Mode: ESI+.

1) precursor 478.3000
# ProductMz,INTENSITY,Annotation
70.0653,0.03,
85.0283,0.03,
86.0966,0.10,C5H12N+
104.1070,1.00,C5H14NO+
184.0733,0.25,C9H12O4+•
345.2189,0.16,
346.2186,0.04,
380.3303,0.21,C27H42N+
398.3423,0.04,
460.3239,0.03,
Assignment: Ion formula probably C27H44NO4S+. This scan alone may not settle the call. It comes off at 4.2 min.

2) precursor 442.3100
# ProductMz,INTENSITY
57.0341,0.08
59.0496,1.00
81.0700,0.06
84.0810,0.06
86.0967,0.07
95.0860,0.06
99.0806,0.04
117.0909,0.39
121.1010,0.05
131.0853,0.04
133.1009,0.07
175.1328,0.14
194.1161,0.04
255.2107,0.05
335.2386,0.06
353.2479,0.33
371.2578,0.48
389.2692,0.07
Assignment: Fragments with one fitting formula: 133.1009 C10H13+, 117.0909 C6H13O2+, 95.0860 C7H11+, 86.0967 C5H12N+, 84.0810 C5H10N+, 81.0700 C6H9+, 59.0496 C3H7O+, 57.0341 C3H5O+. No confident formula. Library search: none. It comes off at 4.2 min.

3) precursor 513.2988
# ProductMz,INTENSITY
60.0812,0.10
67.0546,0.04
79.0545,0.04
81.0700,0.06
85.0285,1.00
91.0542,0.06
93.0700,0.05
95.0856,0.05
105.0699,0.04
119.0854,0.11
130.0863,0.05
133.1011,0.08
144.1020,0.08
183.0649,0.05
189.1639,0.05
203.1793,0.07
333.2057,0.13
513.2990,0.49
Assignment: Tentative formulas, best first: C26H45N2O6S+ (100% of fragment height). Assuming C26H45N2O6S+: peaks explained: 333.2057 C20H29O4+, 203.1793 C15H23+, 189.1639 C14H21+, 183.0649 C9H11O4+, 144.1020 C7H14NO2+, 133.1011 C10H13+, 130.0863 C6H12NO2+, 119.0854 C9H11+, 105.0699 C8H9+, 95.0856 C7H11+, 93.0700 C7H9+, 91.0542 C7H7+, 85.0285 C4H5O2+, 81.0700 C6H9+, 79.0545 C6H7+, 60.0812 C3H10N+. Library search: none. It comes off at 4.2 min.

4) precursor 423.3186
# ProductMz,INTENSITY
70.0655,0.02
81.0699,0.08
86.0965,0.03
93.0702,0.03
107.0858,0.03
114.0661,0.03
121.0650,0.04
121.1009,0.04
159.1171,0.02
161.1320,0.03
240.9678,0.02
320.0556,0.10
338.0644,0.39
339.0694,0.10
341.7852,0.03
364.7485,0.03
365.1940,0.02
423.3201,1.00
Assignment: Ion formula C22H44N2NaO4+; adduct and structure open. This ion alone may not settle the call. It comes off at 4.2 min.

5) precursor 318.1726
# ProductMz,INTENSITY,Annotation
69.0702,0.62,C5H9+
81.0699,0.72,C6H9+
88.0394,0.50,C3H6NO2+
93.0698,0.36,C7H9+
95.0856,1.00,C7H11+
119.0856,0.39,C9H11+
122.0270,0.40,C3H8NO2S+
137.1325,0.72,C10H17+
161.1326,0.80,C12H17+
169.1046,0.94,C10H17S+
179.1429,0.41,C12H19O+
211.1152,0.44,C12H19OS+
229.1277,0.90,
257.1277,0.31,
263.1636,0.37,
271.1449,0.37,
289.1542,0.37,
299.1390,0.55,
Assignment: C15H28NO4S+; most likely C15H27NO4S as [M+H]+. No structure assigned. Class: Carboxylic acids and derivatives. It comes off at 4.3 min.
Chance of each structure for C15H27NO4S [M+H]+: 0.11 CCCCCC=CCCC(CC(=O)O)SCC(N)C(=O)O (in silico); 0.89 not listed

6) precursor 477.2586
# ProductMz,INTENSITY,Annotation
69.0703,0.05,C5H9+
73.0287,0.20,C3H5O2+
81.0701,0.08,C6H9+
84.0809,0.06,C5H10N+
85.0285,0.21,C4H5O2+
113.0598,0.05,C6H9O2+
146.0601,0.06,C9H8NO+
147.0549,0.05,C8H7N2O+
212.0712,0.09,C13H10NO2+
282.1862,0.06,C19H24NO+
285.1961,0.33,C18H25N2O+
292.1697,0.05,
297.1216,0.07,
309.1927,0.05,
310.1799,0.18,C20H24NO2+
327.2057,0.19,C20H27N2O2+
328.1901,0.06,C20H26NO3+
345.2173,1.00,C20H29N2O3+
Assignment: C25H37N2O7+; most likely C25H36N2O7 as [M+H]+. No structure assigned. It comes off at 4.3 min.

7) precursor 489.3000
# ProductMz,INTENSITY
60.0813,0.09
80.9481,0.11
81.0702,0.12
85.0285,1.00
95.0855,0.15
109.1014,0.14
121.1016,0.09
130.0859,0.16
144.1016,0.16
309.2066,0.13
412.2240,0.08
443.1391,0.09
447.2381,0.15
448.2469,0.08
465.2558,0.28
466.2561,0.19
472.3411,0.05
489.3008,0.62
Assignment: Fragments with one fitting formula: 121.1016 C9H13+, 109.1014 C8H13+, 95.0855 C7H11+, 85.0285 C4H5O2+, 81.0702 C6H9+, 60.0813 C3H10N+. No confident formula. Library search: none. It comes off at 4.3 min.

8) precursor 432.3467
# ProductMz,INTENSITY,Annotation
84.0809,0.04,C5H10N+
112.0757,0.12,C6H10NO+
146.0270,0.07,
162.1129,0.04,
228.1053,0.03,
293.2104,0.09,C18H29O3+
414.3367,1.00,C27H44NO2+
415.3399,0.16,
Assignment: [M+H]+ of C27H45NO3; a weak lead is CC1CNC2C(C)C3C(CC4C5CCC6CC(O)CCC6(C)C5CCC43C)OC2(O)C1 or something close to it. Class: Steroids and steroid derivatives. It comes off at 4.3 min.
Chance of each structure for C27H45NO3 [M+H]+: 0.35 CC1CNC2C(C)C3C(CC4C5CCC6CC(O)CCC6(C)C5CCC43C)OC2(O)C1; 0.06 CC1CNC2(CC1O)OC1CC3C4CCC5CC(O)CCC5(C)C4CCC3(C)C1C2C; 0.03 Peimine, CC1CCC2N(C1)CC1C3CC4C(CC(O)C5CC(O)CCC54C)C3CCC1C2(C)O; 0.56 not listed

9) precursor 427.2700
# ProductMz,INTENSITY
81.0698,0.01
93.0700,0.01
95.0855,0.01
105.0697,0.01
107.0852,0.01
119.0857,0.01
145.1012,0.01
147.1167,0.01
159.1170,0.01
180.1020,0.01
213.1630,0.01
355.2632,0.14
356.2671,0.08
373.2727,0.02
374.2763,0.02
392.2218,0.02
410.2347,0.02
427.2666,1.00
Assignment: Fragments with one fitting formula: 159.1170 C12H15+, 145.1012 C11H13+, 119.0857 C9H11+, 105.0697 C8H9+, 95.0855 C7H11+, 93.0700 C7H9+, 81.0698 C6H9+. No confident formula. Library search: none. It comes off at 4.3 min.

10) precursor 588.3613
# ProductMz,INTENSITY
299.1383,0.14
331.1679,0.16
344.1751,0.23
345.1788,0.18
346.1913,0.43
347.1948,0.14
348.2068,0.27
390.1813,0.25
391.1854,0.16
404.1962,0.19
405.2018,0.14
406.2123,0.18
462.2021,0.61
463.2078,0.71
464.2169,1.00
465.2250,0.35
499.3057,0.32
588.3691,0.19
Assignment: Ion formula C30H51N3NaO7+; adduct and structure open. This ion alone may not settle the call. Some main peaks are unassigned, so the spectrum may be mixed. It comes off at 4.3 min.

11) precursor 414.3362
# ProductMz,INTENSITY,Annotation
70.0653,0.01,C4H8N+
81.0699,0.01,
84.0808,0.05,C5H10N+
107.0854,0.01,
112.0756,0.29,C6H10NO+
113.0788,0.01,
122.0268,0.01,
124.1121,0.03,C8H14N+
133.1011,0.01,C10H13+
135.1166,0.01,
140.0682,0.01,
145.1011,0.01,
147.1168,0.01,C11H15+
159.1170,0.01,
161.1326,0.04,C12H17+
255.2108,0.02,C19H27+
273.2213,0.03,C19H29O+
414.3366,1.00,precursor
Assignment: C27H44NO2+; most likely C27H43NO2 as [M+H]+. No structure assigned. It comes off at 4.3 min.
Chance of each structure for C27H43NO2 [M+H]+: 0.11 CC1C=CC2(NC1)OC1CC3C4CCC5CC(O)CCC5(C)C4CCC3(C)C1C2C (in silico); 0.06 CC1CNC2=C(C1)OC1CC3C4CCC5CC(O)CCC5(C)C4CCC3(C)C1C2C; 0.05 CC1CN=C(C(C)C2CCC3C4CCC5CC(O)CCC5(C)C4CCC23C)C(=O)C1; 0.78 not listed

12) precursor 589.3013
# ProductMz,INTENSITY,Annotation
297.1232,0.03,
299.1386,0.12,C17H19N2O3+
301.1537,0.07,C17H21N2O3+
333.1834,0.21,C21H23N3O+•
346.1915,0.36,C22H24N3O+
347.1964,0.05,
348.2074,0.42,C22H26N3O+
349.2134,0.05,
392.1971,0.13,C23H26N3O3+
405.2038,0.09,C21H29N2O6+
406.2126,0.23,C24H28N3O3+
407.2161,0.03,
421.2351,0.15,C22H33N2O6+
447.2155,0.06,C28H31O5+
464.2180,1.00,C26H30N3O5+
465.2245,0.58,C26H31N3O5+•
466.2310,0.15,
589.3012,0.31,precursor
Assignment: C33H41N4O6+; most likely C33H40N4O6 as [M+H]+. No structure assigned. Class: Tetrapyrroles and derivatives. It comes off at 4.3 min.
Chance of each structure for C33H40N4O6 [M+H]+: 0.10 CC=C1C(=CC2=NC(=Cc3[nH]c(CC4NC(=O)C(CC)=C4C)c(C)c3CCC(=O)O)C(CCC(=O)O)=C2C)NC(=O)C1C (in silico); 0.90 not listed

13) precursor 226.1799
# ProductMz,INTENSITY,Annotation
67.0547,0.10,C5H7+
69.0702,0.12,C5H9+
81.0700,0.29,C6H9+
83.0856,0.25,C6H11+
84.9598,0.12,
90.9767,0.58,
93.0699,0.11,C7H9+
95.0855,0.23,C7H11+
97.1013,0.20,C7H13+
107.0854,0.18,C8H11+
121.1011,0.18,C9H13+
124.1121,0.09,C8H14N+
162.0074,0.14,
163.1480,0.31,C12H19+
180.1747,0.68,C12H22N+
181.1586,0.12,C12H21O+
198.1851,0.11,C12H24NO+
226.1802,1.00,precursor
Assignment: Ion formula probably C13H24NO2+. It comes off at 4.3 min.

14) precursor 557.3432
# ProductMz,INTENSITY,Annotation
70.0653,0.52,C4H8N+
81.0337,0.31,C5H5O+
81.0700,0.20,C6H9+
110.0600,0.18,C6H8NO+
148.0756,0.49,C9H10NO+
148.9644,0.24,
151.0754,0.19,C9H11O2+
160.0762,0.49,C10H10NO+
165.9909,0.27,
176.0920,0.34,C7H14NO4+
178.0865,0.89,C10H12NO2+
455.2915,0.43,C27H39N2O4+
473.3014,1.00,C27H41N2O5+
485.3006,0.18,C28H41N2O5+
503.3122,0.45,C28H43N2O6+
521.3230,0.20,C28H45N2O7+
539.3313,0.33,C28H47N2O8+
557.3463,0.40,precursor
Assignment: C28H49N2O9+; most likely C28H48N2O9 as [M+H]+. No structure assigned. It comes off at 4.3 min.

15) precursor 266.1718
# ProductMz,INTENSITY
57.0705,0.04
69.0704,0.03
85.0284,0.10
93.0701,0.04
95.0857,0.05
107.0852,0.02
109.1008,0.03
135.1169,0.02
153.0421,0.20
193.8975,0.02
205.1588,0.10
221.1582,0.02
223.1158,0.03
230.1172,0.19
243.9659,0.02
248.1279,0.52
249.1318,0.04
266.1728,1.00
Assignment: Ion formula C13H25NNaO3+; adduct and structure open. This ion alone may not settle the call. It comes off at 4.4 min.

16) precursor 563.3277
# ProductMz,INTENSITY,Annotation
401.2775,0.14,C22H38N2NaO3+
443.2880,1.00,C24H40N2NaO4+
444.2915,0.12,
563.3305,0.43,precursor
Assignment: C28H48N2NaO8+; most likely C28H48N2O8 as [M+Na]+. No structure assigned. It comes off at 4.4 min.

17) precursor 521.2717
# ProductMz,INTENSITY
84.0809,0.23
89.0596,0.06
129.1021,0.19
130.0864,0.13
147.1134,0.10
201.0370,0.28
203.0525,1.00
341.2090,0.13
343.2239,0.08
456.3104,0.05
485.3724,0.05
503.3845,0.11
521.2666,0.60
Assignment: Losses from the precursor: C6H12O6 to 341.2090. Fragments with one fitting formula: 130.0864 C6H12NO2+, 129.1021 C6H13N2O+, 89.0596 C4H9O2+, 84.0809 C5H10N+. Tentative formulas, best first: C24H37N6O7+ (84% of fragment height). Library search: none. It comes off at 4.4 min.

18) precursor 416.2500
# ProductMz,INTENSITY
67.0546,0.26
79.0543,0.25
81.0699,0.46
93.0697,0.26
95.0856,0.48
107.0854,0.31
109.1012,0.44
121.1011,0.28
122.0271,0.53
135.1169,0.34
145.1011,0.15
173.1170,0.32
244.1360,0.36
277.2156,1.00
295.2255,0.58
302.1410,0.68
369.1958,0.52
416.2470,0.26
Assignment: Fragments with one fitting formula: 145.1011 C11H13+, 135.1169 C10H15+, 121.1011 C9H13+, 109.1012 C8H13+, 107.0854 C8H11+, 95.0856 C7H11+, 93.0697 C7H9+, 81.0699 C6H9+, 79.0543 C6H7+, 67.0546 C5H7+. No confident formula. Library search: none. It comes off at 4.4 min.

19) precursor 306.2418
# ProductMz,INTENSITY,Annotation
57.0704,0.01,
69.0703,0.02,C5H9+
80.0496,0.21,C5H6N+
83.0856,0.01,C6H11+
147.0442,0.01,
306.2420,1.00,precursor
Assignment: C19H32NO2+; most likely C19H32NO2 as [M]+. No structure assigned. It comes off at 4.4 min.
Chance of each structure for C19H32NO2 [M]+: 0.50 14-pyridin-1-ium-1-yltetradecanoic acid, O=C(O)CCCCCCCCCCCCC[n+]1ccccc1; 0.50 not listed

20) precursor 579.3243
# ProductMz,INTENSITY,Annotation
50.9396,0.05,
84.0806,0.07,C5H10N+
86.0966,0.13,C5H12N+
89.0599,0.07,C4H9O2+
103.9249,0.07,
118.8338,0.06,
140.0679,0.09,C5H11NNaO2+
191.9760,0.07,C2H3NNaO8+
221.8831,0.08,
274.8123,0.07,
301.0250,0.07,
310.2326,0.07,
417.2726,0.16,C22H38N2NaO4+
429.2720,0.09,C23H38N2NaO4+
459.2818,1.00,C24H40N2NaO5+
579.3246,0.70,precursor
Assignment: Ion formula probably C28H48N2NaO9+. This ion alone may not settle the call. It comes off at 4.4 min.

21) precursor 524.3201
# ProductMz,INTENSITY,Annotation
67.0545,0.06,C5H7+
70.0654,0.16,C4H8N+
74.0239,0.08,C2H4NO2+
81.0701,0.09,C6H9+
88.0394,0.21,C3H6NO2+
89.0597,0.05,
116.0343,0.17,C4H6NO3+
134.0448,1.00,C4H8NO4+
150.0914,0.10,C9H12NO+
151.0753,0.12,C9H11O2+
319.2413,0.05,
337.2525,0.04,
355.2636,0.15,C24H35O2+
421.2531,0.04,
439.2957,0.17,
440.2987,0.11,
470.2973,0.04,
480.3255,0.06,
Assignment: [M+H]+ of C28H45NO8; a weak lead is Asp-CA, CC(CCC(=O)NC(CC(=O)O)C(=O)O)C1CCC2C3C(O)CC4CC(O)CCC4(C)C3CC(O)C12C or something close to it. Class: Steroids and steroid derivatives. It comes off at 4.4 min.

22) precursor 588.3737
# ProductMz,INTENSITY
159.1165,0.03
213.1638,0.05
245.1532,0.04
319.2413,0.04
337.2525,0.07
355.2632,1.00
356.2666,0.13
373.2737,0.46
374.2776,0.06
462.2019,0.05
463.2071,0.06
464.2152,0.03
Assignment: C30H54NO10+; most likely C30H50O10 as [M+NH4]+. No structure assigned. Some main peaks are unassigned, so the spectrum may be mixed. It comes off at 4.4 min.

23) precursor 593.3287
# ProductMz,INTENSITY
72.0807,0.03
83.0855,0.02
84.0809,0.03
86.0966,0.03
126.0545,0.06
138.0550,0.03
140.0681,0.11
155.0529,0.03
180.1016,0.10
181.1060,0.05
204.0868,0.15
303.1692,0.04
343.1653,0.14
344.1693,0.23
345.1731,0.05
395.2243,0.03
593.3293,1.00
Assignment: Fragments with one fitting formula: 138.0550 C7H8NO2+, 86.0966 C5H12N+, 84.0809 C5H10N+, 83.0855 C6H11+, 72.0807 C4H10N+. No confident formula. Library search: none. It comes off at 4.4 min.

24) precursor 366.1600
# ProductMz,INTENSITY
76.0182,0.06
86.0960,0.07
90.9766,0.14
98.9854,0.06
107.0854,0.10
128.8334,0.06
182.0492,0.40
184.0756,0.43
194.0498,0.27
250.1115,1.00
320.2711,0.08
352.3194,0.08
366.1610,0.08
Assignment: Fragments with one fitting formula: 107.0854 C8H11+, 86.0960 C5H12N+. Tentative formulas, best first: C23H25ClNO+ (72% of fragment height). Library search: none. It comes off at 4.4 min.

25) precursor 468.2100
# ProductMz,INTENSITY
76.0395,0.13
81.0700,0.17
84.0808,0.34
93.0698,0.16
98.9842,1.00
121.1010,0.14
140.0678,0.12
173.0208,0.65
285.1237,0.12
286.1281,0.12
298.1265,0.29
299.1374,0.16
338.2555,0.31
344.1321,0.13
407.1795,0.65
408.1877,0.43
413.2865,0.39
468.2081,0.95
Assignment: Fragments with one fitting formula: 121.1010 C9H13+, 93.0698 C7H9+, 84.0808 C5H10N+, 81.0700 C6H9+, 76.0395 C2H6NO2+. No confident formula. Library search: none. It comes off at 4.5 min.

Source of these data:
Species: Homo sapiens
Instrument: Q Exactive
Preparation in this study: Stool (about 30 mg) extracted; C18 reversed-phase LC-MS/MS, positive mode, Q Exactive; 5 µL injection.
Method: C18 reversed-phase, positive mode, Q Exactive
Clinical group: inflammatory bowel disease
Material: feces
Study: SEED - Hyperbaric
Repository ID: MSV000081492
